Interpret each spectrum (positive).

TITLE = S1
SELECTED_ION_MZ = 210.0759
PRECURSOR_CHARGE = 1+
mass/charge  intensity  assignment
182.0811  100  C9H12NO3+
210.0751  96  C10H12NO4+ precursor
87.0442  35  C4H7O2+
150.0553  32  C8H8NO2+
166.0862  27  C9H12NO2+
164.0706  27  C9H10NO2+
94.0652  26  C6H8N+
122.0601  25  C7H8NO+
110.0600  18  C6H8NO+
124.0758  18  C7H10NO+
148.0755  16  C9H10NO+
106.0652  15  C7H8N+
123.0917  12
192.0655  12  C10H10NO3+
121.0647  12  C8H9O+
136.0759  11  C8H10NO+
164.0823  10
101.0597  7  C5H9O2+
152.0708  7  C8H10NO2+
84.0810  5
55.0547  5  C4H7+
114.0660  4
$$$$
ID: Likely formula C10H11NO4 ([M+H]+, ion C10H12NO4+). This scan alone may not settle the call. RT 0.4 min.

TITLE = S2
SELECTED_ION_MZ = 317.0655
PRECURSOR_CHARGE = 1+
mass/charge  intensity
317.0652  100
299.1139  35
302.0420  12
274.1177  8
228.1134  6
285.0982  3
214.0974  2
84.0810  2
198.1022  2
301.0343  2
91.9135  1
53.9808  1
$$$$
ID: Best ion formula, uncertain: C16H13O7+. RT 2.9 min.

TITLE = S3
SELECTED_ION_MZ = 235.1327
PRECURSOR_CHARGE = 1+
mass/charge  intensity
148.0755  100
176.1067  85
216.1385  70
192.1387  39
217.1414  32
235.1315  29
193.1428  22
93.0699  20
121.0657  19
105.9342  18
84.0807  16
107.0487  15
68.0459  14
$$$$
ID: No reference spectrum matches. Formula: undetermined. Small ions: 93.0699 C7H9+, 84.0807 C5H10N+. Often a marker: 84.0807 (lysine or pipecolate immonium); isomers are possible. RT 3.3 min.

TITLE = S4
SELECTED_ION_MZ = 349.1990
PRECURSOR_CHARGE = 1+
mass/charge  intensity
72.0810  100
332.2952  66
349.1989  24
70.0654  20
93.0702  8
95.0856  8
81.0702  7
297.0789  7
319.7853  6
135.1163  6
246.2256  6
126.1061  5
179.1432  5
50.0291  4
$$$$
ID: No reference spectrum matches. Formula: undetermined. Small ions: 135.1163 C10H15+, 95.0856 C7H11+, 93.0702 C7H9+, 81.0702 C6H9+, 72.0810 C4H10N+, 70.0654 C4H8N+. Often a marker: 70.0654 (proline immonium); isomers are possible. RT 4.8 min.

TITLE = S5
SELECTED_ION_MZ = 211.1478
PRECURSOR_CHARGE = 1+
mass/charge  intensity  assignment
211.1482  100  C16H19+ precursor
169.1015  24  C13H13+
177.0854  19
196.1248  18  C15H16+•
155.0861  14  C12H11+
183.1173  6  C14H15+
119.0863  4  C9H11+
141.0700  3  C11H9+
79.0551  3  C6H7+
$$$$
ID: Composition C16H19+; not identified further. This scan alone may not settle the call. RT 5.8 min.

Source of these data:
Species: Mus musculus
MS platform: Q Exactive
Study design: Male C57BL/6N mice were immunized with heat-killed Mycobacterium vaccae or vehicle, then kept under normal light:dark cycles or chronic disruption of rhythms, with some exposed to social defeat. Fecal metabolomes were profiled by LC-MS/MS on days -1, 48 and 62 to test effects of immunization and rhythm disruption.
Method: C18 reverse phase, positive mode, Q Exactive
Strain: C57BL/6N
Setting: chronic disruption of rhythms
Treatment: vehicle (borate-buffered saline)
Social defeat: SD
Latitude and longitude as deposited: 40.10 N, 107.25 W
Material: feces
Time: day -1
Study: ONR Primary - Stool
Accession: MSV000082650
